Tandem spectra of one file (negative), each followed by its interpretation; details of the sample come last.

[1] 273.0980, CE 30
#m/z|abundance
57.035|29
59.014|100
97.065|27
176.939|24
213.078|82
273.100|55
Mass differences fit C2H4O2 to 213.078. No formula scored well. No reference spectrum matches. The spectrum may be mixed. RT 28.8 min.

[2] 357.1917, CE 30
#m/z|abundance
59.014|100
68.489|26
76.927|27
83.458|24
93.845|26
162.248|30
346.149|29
Tentative composition C18H29O7-. Some main peaks are unassigned, so the spectrum may be mixed. The spectrum may be mixed. RT 28.8 min.

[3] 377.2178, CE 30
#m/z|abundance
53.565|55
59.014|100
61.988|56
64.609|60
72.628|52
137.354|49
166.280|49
Tentative composition C18H33O8-. This scan alone may not settle the call. Some main peaks are unassigned, so the spectrum may be mixed. The spectrum may be mixed. RT 28.8 min.

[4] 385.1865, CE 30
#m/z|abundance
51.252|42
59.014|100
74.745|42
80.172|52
The ion is C19H29O8-. This scan alone may not settle the call. Some main peaks are unassigned, so the spectrum may be mixed. The spectrum may be mixed. RT 28.8 min.

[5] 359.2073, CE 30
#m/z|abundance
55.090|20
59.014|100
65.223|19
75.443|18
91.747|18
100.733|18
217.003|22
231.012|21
Tentative composition C18H31O7-. Some main peaks are unassigned, so the spectrum may be mixed. The spectrum may be mixed. RT 28.8 min.

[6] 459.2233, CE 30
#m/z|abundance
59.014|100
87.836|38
Tentative composition C22H35O10-. This scan alone may not settle the call. (p = 0.71) The spectrum may be mixed. RT 28.8 min.
Peak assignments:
59.014: C2H3O2-

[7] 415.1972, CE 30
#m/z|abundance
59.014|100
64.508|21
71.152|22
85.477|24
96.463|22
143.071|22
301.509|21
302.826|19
The ion is C20H31O9-. This scan alone may not settle the call. Some main peaks are unassigned, so the spectrum may be mixed. The spectrum may be mixed. RT 28.8 min.

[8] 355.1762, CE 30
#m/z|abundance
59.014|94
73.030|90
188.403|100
The ion is C18H27O7-. Another ion of the same compound would help confirm this. (p = 0.93) The spectrum may be mixed. RT 28.8 min.
Peak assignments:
59.014: C2H3O2-
73.030: C3H5O2-

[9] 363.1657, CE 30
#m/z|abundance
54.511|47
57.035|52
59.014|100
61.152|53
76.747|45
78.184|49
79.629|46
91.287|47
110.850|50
Tentative composition C16H27O9-. Some main peaks are unassigned, so the spectrum may be mixed. The spectrum may be mixed. RT 28.8 min.

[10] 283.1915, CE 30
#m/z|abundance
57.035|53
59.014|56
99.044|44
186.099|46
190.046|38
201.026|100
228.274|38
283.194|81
The ion is C16H27O4-. This scan alone may not settle the call. The spectrum may be mixed. RT 28.8 min.

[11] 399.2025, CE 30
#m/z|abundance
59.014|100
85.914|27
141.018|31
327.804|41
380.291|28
Tentative composition C20H31O8-. This scan alone may not settle the call. The spectrum may be mixed. RT 28.8 min.

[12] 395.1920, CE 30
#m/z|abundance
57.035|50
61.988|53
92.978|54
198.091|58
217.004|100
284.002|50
Tentative composition C17H31O10-. Another ion of the same compound would help confirm this. Some main peaks are unassigned, so the spectrum may be mixed. The spectrum may be mixed. RT 28.8 min.

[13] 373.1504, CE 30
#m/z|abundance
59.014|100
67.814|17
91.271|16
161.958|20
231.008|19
Tentative composition C17H25O9-. This scan alone may not settle the call. (p = 0.86) The spectrum may be mixed. RT 28.8 min.
Peak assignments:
59.014: C2H3O2-

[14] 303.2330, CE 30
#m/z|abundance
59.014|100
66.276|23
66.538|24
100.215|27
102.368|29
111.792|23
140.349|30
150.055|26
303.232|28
The ion is C20H31O2-. This scan alone may not settle the call. Some main peaks are unassigned, so the spectrum may be mixed. The spectrum may be mixed. RT 28.8 min.

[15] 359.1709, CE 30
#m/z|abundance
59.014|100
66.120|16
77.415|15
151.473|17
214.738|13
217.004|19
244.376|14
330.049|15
Tentative composition C17H27O8-. Some main peaks are unassigned, so the spectrum may be mixed. The spectrum may be mixed. RT 28.8 min.

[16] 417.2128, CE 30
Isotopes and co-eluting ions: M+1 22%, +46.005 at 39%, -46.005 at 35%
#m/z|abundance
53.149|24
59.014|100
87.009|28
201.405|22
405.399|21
The ion is C20H33O9-. This scan alone may not settle the call. (p = 0.95). RT 28.8 min.
Peak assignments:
59.014: C2H3O2-
87.009: C3H3O3-

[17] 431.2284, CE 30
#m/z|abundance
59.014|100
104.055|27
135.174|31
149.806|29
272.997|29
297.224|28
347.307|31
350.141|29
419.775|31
The ion is C21H35O9-. This scan alone may not settle the call. Some main peaks are unassigned, so the spectrum may be mixed. The spectrum may be mixed. RT 28.8 min.

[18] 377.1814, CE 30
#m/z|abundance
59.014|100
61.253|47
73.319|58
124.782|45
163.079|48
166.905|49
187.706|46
Tentative composition C17H29O9-. This scan alone may not settle the call. Some main peaks are unassigned, so the spectrum may be mixed. The spectrum may be mixed. RT 28.8 min.

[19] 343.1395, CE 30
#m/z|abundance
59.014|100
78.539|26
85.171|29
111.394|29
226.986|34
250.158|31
Tentative composition C16H23O8-. (p = 0.73) The spectrum may be mixed. RT 28.8 min.
Peak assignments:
59.014: C2H3O2-

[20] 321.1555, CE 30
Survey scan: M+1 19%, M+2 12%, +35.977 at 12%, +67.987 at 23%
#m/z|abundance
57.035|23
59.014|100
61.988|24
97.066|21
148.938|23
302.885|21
The ion is C14H25O8-. This scan alone may not settle the call. (p = 0.95). RT 28.8 min.
Peak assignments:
57.035: C3H5O-
59.014: C2H3O2-
97.066: C6H9O-

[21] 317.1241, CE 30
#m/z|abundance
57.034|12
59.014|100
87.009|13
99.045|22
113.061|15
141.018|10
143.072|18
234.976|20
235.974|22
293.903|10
Tentative composition C14H21O8-. Another ion of the same compound would help confirm this. (p = 0.71) The spectrum may be mixed. RT 28.8 min.
Peak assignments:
57.034: C3H5O-
59.014: C2H3O2-
87.009: C3H3O3-
99.045: C5H7O2-
113.061: C6H9O2-
143.072: C7H11O3- loss of C7H10O5

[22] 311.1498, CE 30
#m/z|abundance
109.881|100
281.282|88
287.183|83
Tentative composition C16H23O6-. Another ion of the same compound would help confirm this. The spectrum may be mixed. RT 28.8 min.

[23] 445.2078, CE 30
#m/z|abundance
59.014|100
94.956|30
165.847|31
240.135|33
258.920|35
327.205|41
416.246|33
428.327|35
Tentative composition C21H33O10-. This scan alone may not settle the call. The spectrum may be mixed. RT 28.8 min.

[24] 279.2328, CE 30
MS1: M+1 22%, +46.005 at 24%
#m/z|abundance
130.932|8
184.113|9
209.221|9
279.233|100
Tentative composition C18H31O2-. This scan alone may not settle the call. RT 28.8 min.

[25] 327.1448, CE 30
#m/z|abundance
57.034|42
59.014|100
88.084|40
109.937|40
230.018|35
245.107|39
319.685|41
Tentative composition C16H23O7-. This scan alone may not settle the call. The spectrum may be mixed. RT 28.8 min.

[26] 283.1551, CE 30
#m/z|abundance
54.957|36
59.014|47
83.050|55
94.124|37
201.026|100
The ion is C15H23O5-. This scan alone may not settle the call. The spectrum may be mixed. RT 28.8 min.

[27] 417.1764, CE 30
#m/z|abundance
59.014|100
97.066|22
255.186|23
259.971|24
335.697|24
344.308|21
Tentative composition C19H29O10-. This scan alone may not settle the call. (p = 0.88) The spectrum may be mixed. RT 28.8 min.
Peak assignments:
59.014: C2H3O2-
97.066: C6H9O-

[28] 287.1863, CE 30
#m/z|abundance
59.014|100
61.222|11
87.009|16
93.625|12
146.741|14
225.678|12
The ion is C15H27O5-. This scan alone may not settle the call. (p = 0.93) The spectrum may be mixed. RT 28.8 min.
Peak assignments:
59.014: C2H3O2-
87.009: C3H3O3-

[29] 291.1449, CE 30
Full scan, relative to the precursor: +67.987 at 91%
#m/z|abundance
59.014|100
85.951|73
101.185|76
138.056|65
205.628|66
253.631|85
The ion is C13H23O7-. Another ion of the same compound would help confirm this. Some main peaks are unassigned, so the spectrum may be mixed. RT 28.8 min.

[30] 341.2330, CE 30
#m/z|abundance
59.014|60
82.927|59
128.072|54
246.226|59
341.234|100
Tentative composition C19H33O5-. Some main peaks are unassigned, so the spectrum may be mixed. The spectrum may be mixed. RT 28.8 min.

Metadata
Source: Caenorhabditis elegans
Instrument: Thermo Orbitrap ID-X Tribrid
Study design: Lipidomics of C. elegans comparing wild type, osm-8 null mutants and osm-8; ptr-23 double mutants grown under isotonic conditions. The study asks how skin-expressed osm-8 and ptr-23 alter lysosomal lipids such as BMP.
Genotype: wild type
Material: whole worms (day 1 adults)
Time: day 1 adult
Medium: NGM plates with OP50, 51 mM NaCl
Method: negative mode lipidomics, C18
Study: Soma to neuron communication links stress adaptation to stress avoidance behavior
